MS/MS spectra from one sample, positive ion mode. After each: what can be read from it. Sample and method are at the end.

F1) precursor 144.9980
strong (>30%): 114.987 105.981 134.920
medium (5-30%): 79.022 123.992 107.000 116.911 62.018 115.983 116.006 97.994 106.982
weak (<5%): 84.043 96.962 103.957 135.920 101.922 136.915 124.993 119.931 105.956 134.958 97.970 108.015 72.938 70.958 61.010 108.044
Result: Likely inorganic or metal-containing ion. Confidence 0.80. Retention 41 s.

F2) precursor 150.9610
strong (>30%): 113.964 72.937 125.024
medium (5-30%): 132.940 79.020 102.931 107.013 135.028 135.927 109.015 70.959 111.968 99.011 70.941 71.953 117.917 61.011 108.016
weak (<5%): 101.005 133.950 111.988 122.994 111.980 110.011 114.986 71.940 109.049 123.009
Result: Likely inorganic or metal-containing ion. Confidence 0.80. Retention 58 s.

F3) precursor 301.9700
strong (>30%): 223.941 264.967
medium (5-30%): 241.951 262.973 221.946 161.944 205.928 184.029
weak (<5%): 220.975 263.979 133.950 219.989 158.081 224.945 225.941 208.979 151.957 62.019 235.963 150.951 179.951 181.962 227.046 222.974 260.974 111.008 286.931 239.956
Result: Likely inorganic or metal-containing ion. Confidence 0.80. Retention 66 s.

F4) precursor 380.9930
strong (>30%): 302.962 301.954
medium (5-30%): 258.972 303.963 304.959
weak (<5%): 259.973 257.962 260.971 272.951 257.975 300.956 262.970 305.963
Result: Likely inorganic or metal-containing ion. Confidence 0.80. Retention 67 s.

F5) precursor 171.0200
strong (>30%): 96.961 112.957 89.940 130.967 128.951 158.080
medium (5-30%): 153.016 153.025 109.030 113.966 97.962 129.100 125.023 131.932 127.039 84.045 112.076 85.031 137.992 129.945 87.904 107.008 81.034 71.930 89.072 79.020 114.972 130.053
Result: Likely inorganic or metal-containing ion. Confidence 0.80. Retention 71 s.

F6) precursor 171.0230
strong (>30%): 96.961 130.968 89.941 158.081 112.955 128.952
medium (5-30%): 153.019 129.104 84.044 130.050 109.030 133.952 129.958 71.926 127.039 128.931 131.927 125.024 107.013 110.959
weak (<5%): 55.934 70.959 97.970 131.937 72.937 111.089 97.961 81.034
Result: Likely inorganic or metal-containing ion. Confidence 0.80. Retention 73 s.

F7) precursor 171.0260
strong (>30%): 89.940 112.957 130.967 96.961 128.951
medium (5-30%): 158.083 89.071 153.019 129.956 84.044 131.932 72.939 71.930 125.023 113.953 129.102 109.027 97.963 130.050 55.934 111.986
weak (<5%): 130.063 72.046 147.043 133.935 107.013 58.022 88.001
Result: Likely inorganic or metal-containing ion. Confidence 0.80. Retention 76 s.

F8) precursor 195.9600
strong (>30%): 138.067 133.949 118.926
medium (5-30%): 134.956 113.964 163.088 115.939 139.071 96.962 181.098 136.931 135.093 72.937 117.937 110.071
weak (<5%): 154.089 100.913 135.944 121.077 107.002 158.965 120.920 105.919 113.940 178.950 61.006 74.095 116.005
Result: Likely inorganic or metal-containing ion. Confidence 0.80. Retention 79 s.

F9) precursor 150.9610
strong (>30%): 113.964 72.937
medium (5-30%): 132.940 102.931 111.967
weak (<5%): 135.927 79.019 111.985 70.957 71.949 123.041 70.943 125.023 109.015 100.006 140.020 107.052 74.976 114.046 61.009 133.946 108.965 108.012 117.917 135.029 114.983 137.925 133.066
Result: Likely inorganic or metal-containing ion. Confidence 0.80. Retention 85 s.

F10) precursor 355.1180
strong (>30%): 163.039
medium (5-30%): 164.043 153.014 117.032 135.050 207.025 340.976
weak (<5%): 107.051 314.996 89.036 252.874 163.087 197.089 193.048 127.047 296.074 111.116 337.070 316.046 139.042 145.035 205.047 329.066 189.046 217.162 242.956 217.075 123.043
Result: Best ion formula, uncertain: C20H19O6+. A better scan would help confirm this. Confidence 0.79. Retention 123 s.
Assigned peaks: 107.051 C7H7O+; 117.032 C8H5O+; 163.039 C9H7O3+

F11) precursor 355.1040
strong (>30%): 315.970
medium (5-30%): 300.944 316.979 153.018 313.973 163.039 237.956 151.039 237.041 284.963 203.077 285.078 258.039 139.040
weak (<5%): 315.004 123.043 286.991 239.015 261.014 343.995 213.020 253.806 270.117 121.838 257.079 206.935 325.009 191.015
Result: Best ion formula, uncertain: C16H19O9+. A better scan would help confirm this. Some main peaks are unassigned, so the spectrum may be mixed. Retention 128 s.

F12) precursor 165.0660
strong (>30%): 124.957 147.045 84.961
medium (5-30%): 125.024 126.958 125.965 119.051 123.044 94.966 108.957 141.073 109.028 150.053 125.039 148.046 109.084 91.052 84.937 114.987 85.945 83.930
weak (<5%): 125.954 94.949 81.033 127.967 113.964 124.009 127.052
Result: Likely inorganic or metal-containing ion. A better scan would help confirm this. Confidence 0.78. Retention 175 s.

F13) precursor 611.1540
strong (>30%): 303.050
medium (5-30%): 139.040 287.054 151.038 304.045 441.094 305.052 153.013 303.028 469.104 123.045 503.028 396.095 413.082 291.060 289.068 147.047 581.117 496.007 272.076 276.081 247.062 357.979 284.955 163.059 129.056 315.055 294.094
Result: Best ion formula, uncertain: C27H31O16+. A better scan would help confirm this. Confidence 0.90. Retention 179 s.
Assigned peaks: 123.045 C7H7O2+; 139.040 C7H7O3+; 151.038 C8H7O3+; 163.059 C6H11O5+; 247.062 C13H11O5+; 284.955 C2H5O16+; 287.054 C15H11O6+; 289.068 C15H13O6+; 303.050 C15H11O7+; 315.055 C9H15O12+; 581.117 C25H25O16+

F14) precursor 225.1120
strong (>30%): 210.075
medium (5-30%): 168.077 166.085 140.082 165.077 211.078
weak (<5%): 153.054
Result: Best ion formula, uncertain: C12H17O4+. A better scan would help confirm this. Retention 186 s.

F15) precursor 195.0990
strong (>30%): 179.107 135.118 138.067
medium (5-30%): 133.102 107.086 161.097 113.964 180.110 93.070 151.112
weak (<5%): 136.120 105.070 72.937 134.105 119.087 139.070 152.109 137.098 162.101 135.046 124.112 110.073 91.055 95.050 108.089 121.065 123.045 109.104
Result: Best ion formula, uncertain: C9H16NaO3+. This spectrum alone may not be enough to confirm it. Some main peaks are unassigned, so the spectrum may be mixed. Retention 197 s.

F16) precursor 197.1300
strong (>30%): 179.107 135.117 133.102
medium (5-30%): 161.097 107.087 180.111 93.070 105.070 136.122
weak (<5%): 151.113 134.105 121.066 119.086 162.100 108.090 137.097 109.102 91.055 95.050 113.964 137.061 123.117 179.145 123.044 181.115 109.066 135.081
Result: Best ion formula, uncertain: C10H17N2O2+. Retention 198 s.

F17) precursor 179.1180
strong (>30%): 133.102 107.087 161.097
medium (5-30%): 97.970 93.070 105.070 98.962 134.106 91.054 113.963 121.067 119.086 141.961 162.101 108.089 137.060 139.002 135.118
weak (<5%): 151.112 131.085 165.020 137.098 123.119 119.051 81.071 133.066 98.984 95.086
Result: The ion is C10H15N2O+. Retention 199 s.

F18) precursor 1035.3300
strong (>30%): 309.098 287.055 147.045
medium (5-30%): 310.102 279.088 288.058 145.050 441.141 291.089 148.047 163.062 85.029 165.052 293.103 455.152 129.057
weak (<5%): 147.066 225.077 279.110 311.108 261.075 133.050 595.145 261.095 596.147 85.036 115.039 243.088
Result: Best ion formula, uncertain: C48H59O25+. Confidence 0.65. Retention 225 s.
Assigned peaks: 85.029 C4H5O2+; 145.050 C6H9O4+; 147.045 C9H7O2+; 147.066 C6H11O4+; 225.077 C11H13O5+; 279.088 C14H15O6+; 287.055 C15H11O6+; 291.089 C8H19O11+; 293.103 C15H17O6+; 309.098 C15H17O7+

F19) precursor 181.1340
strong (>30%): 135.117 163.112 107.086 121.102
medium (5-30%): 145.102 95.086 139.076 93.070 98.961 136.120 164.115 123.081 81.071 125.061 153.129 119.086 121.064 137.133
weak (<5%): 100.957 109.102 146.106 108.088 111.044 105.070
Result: Best ion formula, uncertain: C10H17N2O+. This ion alone may not settle the call. Retention 313 s.

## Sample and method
Organism or sample type: Camellia sinensis
Material: green tea
Project: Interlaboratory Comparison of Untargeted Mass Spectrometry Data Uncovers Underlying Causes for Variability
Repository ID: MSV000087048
